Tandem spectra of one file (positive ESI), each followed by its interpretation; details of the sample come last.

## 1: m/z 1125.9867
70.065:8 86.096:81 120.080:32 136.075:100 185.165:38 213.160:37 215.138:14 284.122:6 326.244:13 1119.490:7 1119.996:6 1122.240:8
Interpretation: Low-mass fragments fit 120.080 C8H10N+, 86.096 C5H12N+, 70.065 C4H8N+. Often a marker: 120.080 (phenylalanine immonium), 86.096 (leucine or isoleucine immonium); isomers are possible. Eluted at 8.2 min.

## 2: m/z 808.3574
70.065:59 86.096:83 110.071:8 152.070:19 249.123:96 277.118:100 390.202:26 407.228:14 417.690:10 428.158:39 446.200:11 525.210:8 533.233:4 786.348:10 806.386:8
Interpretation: Low-mass fragments fit 86.096 C5H12N+, 70.065 C4H8N+. Often a marker: 86.096 (leucine or isoleucine immonium), 70.065 (proline immonium); isomers are possible. Eluted at 8.6 min.

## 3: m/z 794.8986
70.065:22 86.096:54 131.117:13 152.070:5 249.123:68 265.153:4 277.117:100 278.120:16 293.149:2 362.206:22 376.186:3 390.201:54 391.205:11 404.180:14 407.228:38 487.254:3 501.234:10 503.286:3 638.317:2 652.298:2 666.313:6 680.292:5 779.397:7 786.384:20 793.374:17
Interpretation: Low-mass fragments fit 86.096 C5H12N+, 70.065 C4H8N+. Often a marker: 86.096 (leucine or isoleucine immonium), 70.065 (proline immonium); isomers are possible. Eluted at 9.5 min.

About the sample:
Species: Orbicella faveolata
Mass spectrometer: impact II
Preparation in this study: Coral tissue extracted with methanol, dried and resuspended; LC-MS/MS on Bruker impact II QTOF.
Treatment: amoxicillin and epoxy
Health: healthy (SCTLD absent)
Setting: ECA
Material: coral tissue extract
Time: Fall
Dataset: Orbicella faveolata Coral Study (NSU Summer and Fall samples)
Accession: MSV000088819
